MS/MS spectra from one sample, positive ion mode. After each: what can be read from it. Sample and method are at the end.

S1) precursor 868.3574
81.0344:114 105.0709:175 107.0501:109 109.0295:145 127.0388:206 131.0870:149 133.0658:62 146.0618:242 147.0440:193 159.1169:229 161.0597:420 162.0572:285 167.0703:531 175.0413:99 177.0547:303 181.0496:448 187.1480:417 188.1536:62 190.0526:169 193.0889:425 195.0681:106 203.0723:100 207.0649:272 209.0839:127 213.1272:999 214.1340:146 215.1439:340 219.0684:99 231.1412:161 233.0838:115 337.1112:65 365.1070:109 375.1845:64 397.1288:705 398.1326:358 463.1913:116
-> By mass alone: 159.1169 C12H15+, 109.0295 C6H5O2+, 107.0501 C7H7O+, 105.0709 C8H9+, 81.0344 C5H5O+. No formula scored well. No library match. tR 3.5 min.

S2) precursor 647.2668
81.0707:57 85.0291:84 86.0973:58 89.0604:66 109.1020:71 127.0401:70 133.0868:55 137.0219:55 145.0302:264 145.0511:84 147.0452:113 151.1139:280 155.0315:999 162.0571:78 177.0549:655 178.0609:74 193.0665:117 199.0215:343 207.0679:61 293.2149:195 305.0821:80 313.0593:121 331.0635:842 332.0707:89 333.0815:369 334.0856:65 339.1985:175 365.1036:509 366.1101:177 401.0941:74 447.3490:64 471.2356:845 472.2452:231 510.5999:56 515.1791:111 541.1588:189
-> Losses from the precursor: C6H8O6 to 471.2356. By mass alone: 133.0868 C6H13O3+, 109.1020 C8H13+, 89.0604 C4H9O2+, 86.0973 C5H12N+, 85.0291 C4H5O2+, 81.0707 C6H9+. No formula scored well. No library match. tR 3.8 min.

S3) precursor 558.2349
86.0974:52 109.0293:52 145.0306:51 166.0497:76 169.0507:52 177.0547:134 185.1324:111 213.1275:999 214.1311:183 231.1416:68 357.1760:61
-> By mass alone: 109.0293 C6H5O2+, 86.0974 C5H12N+. No formula scored well. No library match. tR 3.7 min.

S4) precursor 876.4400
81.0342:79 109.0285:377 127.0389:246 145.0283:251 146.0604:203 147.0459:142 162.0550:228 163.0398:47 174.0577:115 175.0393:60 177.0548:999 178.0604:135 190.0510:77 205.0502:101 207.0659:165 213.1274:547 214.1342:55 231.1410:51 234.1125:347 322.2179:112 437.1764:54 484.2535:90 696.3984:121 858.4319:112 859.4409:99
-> Losses from the precursor: H2O to 858.4319. By mass alone: 81.0342 C5H5O+. No formula scored well. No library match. tR 3.5 min.

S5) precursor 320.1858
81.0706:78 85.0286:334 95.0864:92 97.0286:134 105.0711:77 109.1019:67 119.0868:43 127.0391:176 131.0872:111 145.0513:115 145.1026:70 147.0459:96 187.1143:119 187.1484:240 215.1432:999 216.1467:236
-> Candidate ion formulas, none certain: C18H26NO4+ 0.72. If C18H26NO4+: main product ions: 215.1432 C15H19O+, 187.1484 C14H19+, 127.0391 C6H7O3+, 109.1019 C8H13+, 97.0286 C5H5O2+, 95.0864 C7H11+, 85.0286 C4H5O2+, 81.0706 C6H9+. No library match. tR 3.5 min.

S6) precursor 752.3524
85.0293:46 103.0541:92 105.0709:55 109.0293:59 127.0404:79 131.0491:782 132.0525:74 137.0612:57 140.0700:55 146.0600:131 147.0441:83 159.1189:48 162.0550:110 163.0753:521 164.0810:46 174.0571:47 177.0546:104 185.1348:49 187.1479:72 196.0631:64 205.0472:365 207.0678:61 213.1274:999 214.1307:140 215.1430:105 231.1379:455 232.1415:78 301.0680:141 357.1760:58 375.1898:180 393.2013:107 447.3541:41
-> By mass alone: 109.0293 C6H5O2+, 105.0709 C8H9+, 103.0541 C8H7+. No formula scored well. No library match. tR 3.4 min.

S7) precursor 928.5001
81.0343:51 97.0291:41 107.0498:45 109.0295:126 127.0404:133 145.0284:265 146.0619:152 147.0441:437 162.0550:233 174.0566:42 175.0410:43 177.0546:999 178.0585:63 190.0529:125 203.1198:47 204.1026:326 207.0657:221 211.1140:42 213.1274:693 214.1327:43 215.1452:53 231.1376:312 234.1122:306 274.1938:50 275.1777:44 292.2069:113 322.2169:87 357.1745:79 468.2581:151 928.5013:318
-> By mass alone: 109.0295 C6H5O2+, 81.0343 C5H5O+. No formula scored well. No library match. tR 3.7 min.

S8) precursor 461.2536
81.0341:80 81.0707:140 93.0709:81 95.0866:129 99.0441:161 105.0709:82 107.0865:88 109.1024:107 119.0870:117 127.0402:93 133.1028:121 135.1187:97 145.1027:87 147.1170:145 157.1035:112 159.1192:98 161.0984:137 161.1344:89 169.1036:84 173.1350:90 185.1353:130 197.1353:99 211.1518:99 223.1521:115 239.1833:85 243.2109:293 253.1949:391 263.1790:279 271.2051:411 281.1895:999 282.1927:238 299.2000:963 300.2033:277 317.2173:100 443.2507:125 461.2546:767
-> Tentative composition C26H37O7+. tR 3.8 min.
Assigned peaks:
81.0341 = C5H5O+
81.0707 = C6H9+
93.0709 = C7H9+
95.0866 = C7H11+
99.0441 = C5H7O2+
105.0709 = C8H9+
107.0865 = C8H11+
147.1170 = C11H15+
243.2109 = C18H27+
253.1949 = C19H25+
263.1790 = C20H23+ (C6H14O7 lost)
271.2051 = C19H27O+ (C7H10O6 lost)
281.1895 = C20H25O+ (C6H12O6 lost)
299.2000 = C20H27O2+ (C6H10O5 lost)
461.2546 = C26H37O7+ precursor

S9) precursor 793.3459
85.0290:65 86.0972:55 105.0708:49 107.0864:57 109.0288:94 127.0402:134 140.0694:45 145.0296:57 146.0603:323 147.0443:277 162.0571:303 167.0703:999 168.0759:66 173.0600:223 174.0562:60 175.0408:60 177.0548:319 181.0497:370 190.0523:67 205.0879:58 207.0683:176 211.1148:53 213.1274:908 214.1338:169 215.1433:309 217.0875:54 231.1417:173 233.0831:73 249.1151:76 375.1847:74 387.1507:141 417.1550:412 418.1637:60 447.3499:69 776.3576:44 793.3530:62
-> By mass alone: 109.0288 C6H5O2+, 107.0864 C8H11+, 86.0972 C5H12N+, 85.0290 C4H5O2+. No formula scored well. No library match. tR 3.6 min.

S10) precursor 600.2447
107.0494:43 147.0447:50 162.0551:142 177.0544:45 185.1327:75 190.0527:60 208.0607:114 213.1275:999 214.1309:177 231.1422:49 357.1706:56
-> Tentative composition C31H38NO11+. This ion alone may not settle the call. tR 3.8 min.
Assigned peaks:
107.0494 = C7H7O+
147.0447 = C9H7O2+
162.0551 = C9H8NO2+
177.0544 = C10H9O3+
185.1327 = C14H17+
208.0607 = C10H10NO4+
213.1275 = C15H17O+
357.1706 = C21H25O5+

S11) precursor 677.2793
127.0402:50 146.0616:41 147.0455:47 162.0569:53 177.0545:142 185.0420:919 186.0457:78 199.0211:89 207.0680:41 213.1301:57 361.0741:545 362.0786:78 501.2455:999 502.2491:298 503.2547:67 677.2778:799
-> Tentative composition C32H46NaO14+. tR 3.5 min.
Assigned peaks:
177.0545 = C10H9O3+
185.0420 = C6H10NaO5+
199.0211 = C6H8NaO6+
361.0741 = C12H18NaO11+
501.2455 = C26H38NaO8+ (C6H8O6 lost)
677.2778 = C32H46NaO14+ precursor

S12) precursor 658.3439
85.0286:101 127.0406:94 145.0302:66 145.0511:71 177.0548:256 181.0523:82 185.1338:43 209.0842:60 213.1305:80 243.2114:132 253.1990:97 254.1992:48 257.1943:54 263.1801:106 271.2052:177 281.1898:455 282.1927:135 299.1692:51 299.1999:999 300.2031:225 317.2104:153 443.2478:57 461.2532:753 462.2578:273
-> Tentative composition C32H52NO13+. tR 3.8 min.
Assigned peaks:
85.0286 = C4H5O2+
177.0548 = C10H9O3+
185.1338 = C14H17+
243.2114 = C18H27+
263.1801 = C20H23+
271.2052 = C19H27O+
281.1898 = C20H25O+
299.1692 = C12H27O8+
299.1999 = C20H27O2+
317.2104 = C20H29O3+
443.2478 = C19H39O11+
461.2532 = C26H37O7+ (C6H15NO6 lost)

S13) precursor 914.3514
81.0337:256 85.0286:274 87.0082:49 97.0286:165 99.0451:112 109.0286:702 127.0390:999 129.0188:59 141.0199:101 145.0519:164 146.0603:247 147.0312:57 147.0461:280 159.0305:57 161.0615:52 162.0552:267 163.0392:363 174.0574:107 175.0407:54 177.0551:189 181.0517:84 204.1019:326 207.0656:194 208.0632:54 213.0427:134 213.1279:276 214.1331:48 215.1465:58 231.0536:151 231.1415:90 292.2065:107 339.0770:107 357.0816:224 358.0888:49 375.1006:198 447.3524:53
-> By mass alone: 99.0451 C5H7O2+, 85.0286 C4H5O2+. No formula scored well. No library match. tR 3.7 min.

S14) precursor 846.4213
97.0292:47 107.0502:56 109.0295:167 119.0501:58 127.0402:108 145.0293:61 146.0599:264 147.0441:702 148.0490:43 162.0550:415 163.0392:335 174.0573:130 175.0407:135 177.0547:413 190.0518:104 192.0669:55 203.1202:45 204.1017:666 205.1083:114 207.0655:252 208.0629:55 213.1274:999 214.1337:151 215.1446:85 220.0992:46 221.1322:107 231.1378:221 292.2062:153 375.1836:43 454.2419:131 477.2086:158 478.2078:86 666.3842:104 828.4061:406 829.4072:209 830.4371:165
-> By mass alone: 109.0295 C6H5O2+, 107.0502 C7H7O+. No formula scored well. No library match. tR 3.4 min.

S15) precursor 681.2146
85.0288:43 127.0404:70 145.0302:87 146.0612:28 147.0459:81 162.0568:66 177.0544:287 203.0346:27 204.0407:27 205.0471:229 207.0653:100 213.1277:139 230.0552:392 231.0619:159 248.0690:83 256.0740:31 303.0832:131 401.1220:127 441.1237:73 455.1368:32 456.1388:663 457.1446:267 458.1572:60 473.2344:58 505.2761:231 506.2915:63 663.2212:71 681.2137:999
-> Likely formula C33H38O14 ([M+Na]+, ion C33H38NaO14+). This scan alone may not settle the call. tR 3.4 min.
Assigned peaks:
85.0288 = C4H5O2+
177.0544 = C10H9O3+
203.0346 = C11H7O4+
205.0471 = C9H10NaO4+
207.0653 = C11H11O4+
213.1277 = C15H17O+
230.0552 = C11H11NaO4+•
231.0619 = C11H12NaO4+
248.0690 = C13H12O5+•
303.0832 = C14H16NaO6+
473.2344 = C30H33O5+
681.2137 = C33H38NaO14+ precursor

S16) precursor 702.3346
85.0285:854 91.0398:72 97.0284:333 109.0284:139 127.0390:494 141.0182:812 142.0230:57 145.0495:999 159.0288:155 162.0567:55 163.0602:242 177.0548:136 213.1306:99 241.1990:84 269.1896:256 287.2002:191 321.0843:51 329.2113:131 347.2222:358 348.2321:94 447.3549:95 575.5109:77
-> By mass alone: 91.0398 C3H7O3+, 85.0285 C4H5O2+. No formula scored well. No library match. tR 3.8 min.

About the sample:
Organism: Zea mays with Bacillus subtilis
Instrument: Q-Exactive
Study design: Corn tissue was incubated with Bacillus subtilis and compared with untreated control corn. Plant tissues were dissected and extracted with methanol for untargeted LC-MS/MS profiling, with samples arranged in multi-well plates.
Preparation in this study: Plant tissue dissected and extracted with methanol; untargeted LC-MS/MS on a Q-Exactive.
Treatment: Bacillus subtilis inoculation
Material: corn plant tissue
Extract: methanol
Dataset: Corn-Bacillus Interaction V
